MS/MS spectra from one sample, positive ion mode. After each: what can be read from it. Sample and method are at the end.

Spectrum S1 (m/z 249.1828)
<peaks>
189.1602, 170 C9H21N2O2+ (loss of C2H4O2)
147.1142, 244
145.0987, 199
124.0866, 111
123.0782, 276
123.0425, 156
121.1019, 347 C9H13+
121.0647, 442 C8H9O+
109.0999, 160 C8H13+
107.0871, 192
105.0698, 213 C8H9+
93.0694, 1000 C7H9+
91.0543, 394 C7H7+
85.1007, 130 C6H13+
85.0645, 232 C5H9O+
81.0689, 170 C6H9+
79.0552, 169 C6H7+
67.0521, 134
</peaks>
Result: Ion formula probably C11H25N2O4+. This spectrum alone may not be enough to confirm it. (p = 0.60).

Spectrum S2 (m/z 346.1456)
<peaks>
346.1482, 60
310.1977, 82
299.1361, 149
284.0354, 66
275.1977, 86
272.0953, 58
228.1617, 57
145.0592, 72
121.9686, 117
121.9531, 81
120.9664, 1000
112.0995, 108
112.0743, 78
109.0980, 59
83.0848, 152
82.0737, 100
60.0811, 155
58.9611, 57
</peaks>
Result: Fragments with one fitting formula: 83.0848 C6H11+, 60.0811 C3H10N+.

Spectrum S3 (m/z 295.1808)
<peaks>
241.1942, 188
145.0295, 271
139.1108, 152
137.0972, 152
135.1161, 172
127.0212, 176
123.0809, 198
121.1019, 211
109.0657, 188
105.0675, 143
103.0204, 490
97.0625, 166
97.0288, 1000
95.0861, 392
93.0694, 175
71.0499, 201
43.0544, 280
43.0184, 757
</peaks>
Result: Fragments with one fitting formula: 135.1161 C10H15+, 123.0809 C8H11O+, 121.1019 C9H13+, 109.0657 C7H9O+, 95.0861 C7H11+, 93.0694 C7H9+, 71.0499 C4H7O+, 43.0544 C3H7+, 43.0184 C2H3O+.

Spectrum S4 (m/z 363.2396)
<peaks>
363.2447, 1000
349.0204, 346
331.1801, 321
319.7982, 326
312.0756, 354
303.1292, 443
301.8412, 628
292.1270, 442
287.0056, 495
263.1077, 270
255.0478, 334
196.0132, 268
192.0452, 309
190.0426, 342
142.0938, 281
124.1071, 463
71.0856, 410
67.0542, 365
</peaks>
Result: Fragments with one fitting formula: 71.0856 C5H11+, 67.0542 C5H7+.

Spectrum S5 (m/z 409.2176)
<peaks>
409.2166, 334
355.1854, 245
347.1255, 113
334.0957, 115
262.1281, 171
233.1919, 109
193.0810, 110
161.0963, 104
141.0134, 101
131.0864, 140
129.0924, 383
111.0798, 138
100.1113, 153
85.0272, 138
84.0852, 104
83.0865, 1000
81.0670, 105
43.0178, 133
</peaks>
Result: Neutral losses: 3 H2O to 355.1854. Fragments with one fitting formula: 131.0864 C10H11+, 100.1113 C6H14N+, 83.0865 C6H11+, 43.0178 C2H3O+.

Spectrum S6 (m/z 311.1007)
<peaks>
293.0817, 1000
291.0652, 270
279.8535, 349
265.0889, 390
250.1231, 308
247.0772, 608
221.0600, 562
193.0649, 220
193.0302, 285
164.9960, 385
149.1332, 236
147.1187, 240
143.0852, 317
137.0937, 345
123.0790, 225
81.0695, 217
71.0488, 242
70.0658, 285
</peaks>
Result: Fragments with one fitting formula: 143.0852 C11H11+, 81.0695 C6H9+, 70.0658 C4H8N+.

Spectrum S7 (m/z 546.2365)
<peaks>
505.2025, 755 C19H31N5O11+•
467.3233, 249
466.3090, 1000
449.2168, 273
446.1940, 271
445.1850, 676
435.2251, 212
431.2153, 214
417.1892, 561
375.1848, 202
371.2304, 189 C17H31N4O5+
334.2441, 263 C14H32N5O4+
196.9755, 183
179.1033, 274 C6H15N2O4+
157.0833, 243
86.0958, 375 C5H12N+
72.0428, 215
70.0650, 197 C4H8N+
</peaks>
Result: Ion formula probably C22H36N5O11+. This spectrum alone may not be enough to confirm it. (p = 0.63).
Possible structures for C22H35N5O11 [M+H]+ (probability): CC(C)C(NC(=O)C(N)CC(=O)O)C(=O)N1CCCC1C(=O)NC(CO)C(=O)NC(CCC(=O)O)C(=O)O (in silico) 0.12 | something else 0.88

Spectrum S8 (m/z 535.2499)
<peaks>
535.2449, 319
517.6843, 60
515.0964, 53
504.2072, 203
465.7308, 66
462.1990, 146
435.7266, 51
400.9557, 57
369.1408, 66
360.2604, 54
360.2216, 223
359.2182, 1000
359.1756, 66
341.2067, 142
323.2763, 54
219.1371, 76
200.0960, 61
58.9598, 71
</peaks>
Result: Neutral losses: CH5N to 504.2072, C6H8O6 to 359.2182.

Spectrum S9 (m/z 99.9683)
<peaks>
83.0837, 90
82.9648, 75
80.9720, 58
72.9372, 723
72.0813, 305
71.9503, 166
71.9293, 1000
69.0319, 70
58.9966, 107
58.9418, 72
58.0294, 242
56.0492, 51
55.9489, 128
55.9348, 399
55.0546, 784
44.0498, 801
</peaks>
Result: Unassigned.

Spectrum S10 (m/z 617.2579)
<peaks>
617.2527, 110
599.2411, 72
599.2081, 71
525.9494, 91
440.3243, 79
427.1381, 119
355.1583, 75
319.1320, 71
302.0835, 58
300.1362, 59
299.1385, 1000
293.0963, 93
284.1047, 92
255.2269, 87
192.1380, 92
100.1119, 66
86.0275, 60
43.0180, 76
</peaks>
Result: Fragments with one fitting formula: 100.1119 C6H14N+, 43.0180 C2H3O+.

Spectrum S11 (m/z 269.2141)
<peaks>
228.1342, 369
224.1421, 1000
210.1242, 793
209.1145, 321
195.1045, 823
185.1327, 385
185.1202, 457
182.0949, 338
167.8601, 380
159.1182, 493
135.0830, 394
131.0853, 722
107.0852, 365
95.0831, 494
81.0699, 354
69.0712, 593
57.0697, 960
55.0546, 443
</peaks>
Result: Fragments with one fitting formula: 57.0697 C4H9+, 55.0546 C4H7+.

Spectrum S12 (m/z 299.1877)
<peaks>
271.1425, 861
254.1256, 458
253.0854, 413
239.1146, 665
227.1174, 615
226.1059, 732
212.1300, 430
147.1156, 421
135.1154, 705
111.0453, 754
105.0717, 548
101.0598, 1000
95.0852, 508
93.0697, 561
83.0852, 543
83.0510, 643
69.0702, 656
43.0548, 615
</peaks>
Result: Fragments with one fitting formula: 95.0852 C7H11+, 93.0697 C7H9+, 83.0852 C6H11+, 69.0702 C5H9+, 43.0548 C3H7+.

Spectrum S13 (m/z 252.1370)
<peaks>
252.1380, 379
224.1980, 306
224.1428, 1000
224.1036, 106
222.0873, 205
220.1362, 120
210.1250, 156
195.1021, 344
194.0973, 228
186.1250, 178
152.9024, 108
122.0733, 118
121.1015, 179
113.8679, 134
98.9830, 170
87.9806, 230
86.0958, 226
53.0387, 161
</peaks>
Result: Neutral losses: CO to 224.1428, C2H2O to 210.1250. Fragments with one fitting formula: 121.1015 C9H13+, 86.0958 C5H12N+, 53.0387 C4H5+.

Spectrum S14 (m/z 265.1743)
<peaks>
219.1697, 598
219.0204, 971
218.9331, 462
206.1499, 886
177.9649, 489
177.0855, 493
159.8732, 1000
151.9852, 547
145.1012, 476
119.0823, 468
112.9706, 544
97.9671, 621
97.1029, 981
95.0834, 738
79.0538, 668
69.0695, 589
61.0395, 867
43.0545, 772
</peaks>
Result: Neutral losses: CH2O2 to 219.1697. Fragments with one fitting formula: 145.1012 C11H13+, 79.0538 C6H7+, 69.0695 C5H9+, 43.0545 C3H7+.

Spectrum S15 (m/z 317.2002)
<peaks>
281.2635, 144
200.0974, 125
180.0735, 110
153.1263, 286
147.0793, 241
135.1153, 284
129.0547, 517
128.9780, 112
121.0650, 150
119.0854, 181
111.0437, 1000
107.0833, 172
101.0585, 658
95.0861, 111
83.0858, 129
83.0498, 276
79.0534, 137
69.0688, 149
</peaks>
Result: Fragments with one fitting formula: 119.0854 C9H11+, 95.0861 C7H11+, 83.0858 C6H11+, 83.0498 C5H7O+, 69.0688 C5H9+.

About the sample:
Organism or sample type: Homo sapiens
Mass spectrometer: 6545 Q-TOF LC/MS
Title: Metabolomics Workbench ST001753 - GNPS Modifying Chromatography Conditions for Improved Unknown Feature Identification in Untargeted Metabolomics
